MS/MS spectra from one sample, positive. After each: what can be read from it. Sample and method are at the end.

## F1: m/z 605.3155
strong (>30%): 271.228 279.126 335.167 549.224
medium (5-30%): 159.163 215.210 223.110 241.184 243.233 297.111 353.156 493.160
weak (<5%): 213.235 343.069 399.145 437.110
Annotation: The ion is C33H51O6P2+. This scan alone may not settle the call. Eluted at 1215 s.

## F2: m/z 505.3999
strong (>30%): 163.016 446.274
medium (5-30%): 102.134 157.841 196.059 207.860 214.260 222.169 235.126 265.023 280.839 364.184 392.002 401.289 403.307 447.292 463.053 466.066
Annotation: Ion formula probably C30H53N2O4+. This scan alone may not settle the call. Eluted at 1233 s.

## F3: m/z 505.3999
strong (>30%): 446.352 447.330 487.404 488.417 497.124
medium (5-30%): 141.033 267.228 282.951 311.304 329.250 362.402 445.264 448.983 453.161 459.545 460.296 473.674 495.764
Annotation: Ion formula probably C30H53N2O4+. This scan alone may not settle the call. Eluted at 1233 s.

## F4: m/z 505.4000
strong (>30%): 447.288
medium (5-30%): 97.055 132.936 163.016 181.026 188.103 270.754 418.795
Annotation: Ion formula probably C30H53N2O4+. This scan alone may not settle the call. Eluted at 1242 s.

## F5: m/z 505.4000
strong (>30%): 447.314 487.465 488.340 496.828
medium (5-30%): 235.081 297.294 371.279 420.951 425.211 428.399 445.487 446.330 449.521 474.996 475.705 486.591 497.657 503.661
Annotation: Ion formula probably C30H53N2O4+. This scan alone may not settle the call. Much of the strong signal is not assigned to this ion. Eluted at 1242 s.

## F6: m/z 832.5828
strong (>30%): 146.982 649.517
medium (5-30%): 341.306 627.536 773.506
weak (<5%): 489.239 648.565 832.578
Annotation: Tentatively the lipid PC 38:4 (C46H84NO8P, [M+Na]+). Confidence 0.50. Eluted at 1248 s.
Peaks:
- 832.578 = precursor
- 489.239 = C25H39NaO6P+
- 341.306 = C21H41O3+
- 146.982 = C2H5NaO4P+

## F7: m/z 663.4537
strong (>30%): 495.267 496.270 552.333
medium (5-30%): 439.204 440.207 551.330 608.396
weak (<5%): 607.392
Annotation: Tentatively Tris(2,4-di-tert-butylphenyl)phosphate, CC(C)(C)c1ccc(OP(=O)(Oc2ccc(C(C)(C)C)cc2C(C)(C)C)Oc2ccc(C(C)(C)C)cc2C(C)(C)C)c(C(C)(C)C)c1 (C42H63O4P, [M+H]+). Eluted at 1263 s.

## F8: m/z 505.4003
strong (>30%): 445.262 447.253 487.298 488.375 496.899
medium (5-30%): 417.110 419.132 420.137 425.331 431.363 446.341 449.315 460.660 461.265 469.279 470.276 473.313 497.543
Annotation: Ion formula probably C30H53N2O4+. Eluted at 1273 s.

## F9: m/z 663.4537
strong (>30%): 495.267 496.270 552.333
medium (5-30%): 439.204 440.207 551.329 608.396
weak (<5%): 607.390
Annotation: Tentatively Tris(2,4-di-tert-butylphenyl)phosphate, CC(C)(C)c1ccc(OP(=O)(Oc2ccc(C(C)(C)C)cc2C(C)(C)C)Oc2ccc(C(C)(C)C)cc2C(C)(C)C)c(C(C)(C)C)c1 (C42H63O4P, [M+H]+). Eluted at 1275 s.

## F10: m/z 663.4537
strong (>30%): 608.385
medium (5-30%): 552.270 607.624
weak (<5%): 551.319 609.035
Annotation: The ion is C42H64O4P+. This scan alone may not settle the call. Much of the strong signal is not assigned to this ion. Eluted at 1275 s.

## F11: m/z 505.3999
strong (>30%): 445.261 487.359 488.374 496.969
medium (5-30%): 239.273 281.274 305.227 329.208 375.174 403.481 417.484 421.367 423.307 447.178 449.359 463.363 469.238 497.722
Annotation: Ion formula probably C30H53N2O4+. This scan alone may not settle the call. Much of the strong signal is not assigned to this ion. Eluted at 1290 s.

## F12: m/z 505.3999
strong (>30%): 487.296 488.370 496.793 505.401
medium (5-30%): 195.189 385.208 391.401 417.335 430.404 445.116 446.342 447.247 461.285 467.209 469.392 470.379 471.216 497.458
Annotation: Ion formula probably C30H53N2O4+. This scan alone may not settle the call. Eluted at 1300 s.

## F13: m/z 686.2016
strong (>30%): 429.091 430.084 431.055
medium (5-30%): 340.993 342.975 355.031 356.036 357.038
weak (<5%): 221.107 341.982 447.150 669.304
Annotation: Likely siloxane background ion. This scan alone may not settle the call. Confidence 0.93. Eluted at 1304 s.

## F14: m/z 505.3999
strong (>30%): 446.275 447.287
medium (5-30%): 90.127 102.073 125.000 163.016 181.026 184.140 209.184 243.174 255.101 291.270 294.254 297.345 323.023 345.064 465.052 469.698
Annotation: Ion formula probably C30H53N2O4+. This scan alone may not settle the call. Eluted at 1320 s.

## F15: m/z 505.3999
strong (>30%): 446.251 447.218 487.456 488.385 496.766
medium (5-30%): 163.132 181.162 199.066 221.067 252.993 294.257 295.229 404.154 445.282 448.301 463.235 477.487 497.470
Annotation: Ion formula probably C30H53N2O4+. This scan alone may not settle the call. Eluted at 1320 s.

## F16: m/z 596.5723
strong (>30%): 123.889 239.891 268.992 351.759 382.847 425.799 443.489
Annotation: Likely inorganic or metal-containing ion. Confidence 0.65. Eluted at 1333 s.

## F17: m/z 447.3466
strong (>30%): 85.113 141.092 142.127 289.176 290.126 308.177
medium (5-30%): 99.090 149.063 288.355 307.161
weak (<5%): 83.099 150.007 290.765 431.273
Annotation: Ion formula probably C28H47O4+. Much of the strong signal is not assigned to this ion. Eluted at 1336 s.

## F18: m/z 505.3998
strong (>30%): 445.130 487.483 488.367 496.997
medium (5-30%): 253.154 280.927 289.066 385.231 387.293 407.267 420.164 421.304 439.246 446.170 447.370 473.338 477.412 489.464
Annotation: Ion formula probably C30H53N2O4+. This scan alone may not settle the call. Eluted at 1340 s.

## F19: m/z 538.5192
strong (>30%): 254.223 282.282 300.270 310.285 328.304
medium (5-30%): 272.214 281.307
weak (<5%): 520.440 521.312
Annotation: Ion formula probably C34H68NO3+. Eluted at 1344 s.

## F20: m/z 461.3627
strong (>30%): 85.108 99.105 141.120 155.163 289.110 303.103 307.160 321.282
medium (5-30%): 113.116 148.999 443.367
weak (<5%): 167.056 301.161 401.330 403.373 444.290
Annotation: Ion formula probably C29H49O4+. This scan alone may not settle the call. Much of the strong signal is not assigned to this ion. Eluted at 1346 s.

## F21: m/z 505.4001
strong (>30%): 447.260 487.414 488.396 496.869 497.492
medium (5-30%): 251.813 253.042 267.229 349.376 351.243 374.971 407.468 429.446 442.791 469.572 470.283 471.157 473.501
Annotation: Ion formula probably C30H53N2O4+. This scan alone may not settle the call. Eluted at 1351 s.

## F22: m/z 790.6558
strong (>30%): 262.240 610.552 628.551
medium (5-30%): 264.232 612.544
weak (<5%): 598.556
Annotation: Tentatively the lipid HexCer 42:3;O2 (C48H89NO8, [M+H-H2O]+). This scan alone may not settle the call. Confidence 0.53. Eluted at 1351 s.
Peaks:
- 628.551 = C37H74NO6+
- 264.232 = C17H30NO+

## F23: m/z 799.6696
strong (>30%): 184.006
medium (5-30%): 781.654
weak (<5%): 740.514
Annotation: The ion is C46H92N2O6P+. This scan alone may not settle the call. Eluted at 1353 s.

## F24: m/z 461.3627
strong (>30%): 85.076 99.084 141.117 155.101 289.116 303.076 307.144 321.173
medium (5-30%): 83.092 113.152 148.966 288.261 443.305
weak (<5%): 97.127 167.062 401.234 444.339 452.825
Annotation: The ion is C29H49O4+. This scan alone may not settle the call. Much of the strong signal is not assigned to this ion. Eluted at 1357 s.

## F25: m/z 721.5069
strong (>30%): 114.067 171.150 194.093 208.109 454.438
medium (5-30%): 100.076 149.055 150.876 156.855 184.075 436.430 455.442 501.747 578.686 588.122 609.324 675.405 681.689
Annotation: By mass alone: 171.150 C9H19N2O+, 114.067 C4H8N3O+, 100.076 C5H10NO+. Eluted at 1357 s.

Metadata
Sample origin: Homo sapiens
Mass spectrometer: LTQ Velos ETD
Clinical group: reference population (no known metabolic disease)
Material: cerebrospinal fluid
Method: lipidomics LC-MS/MS positive mode
Dataset: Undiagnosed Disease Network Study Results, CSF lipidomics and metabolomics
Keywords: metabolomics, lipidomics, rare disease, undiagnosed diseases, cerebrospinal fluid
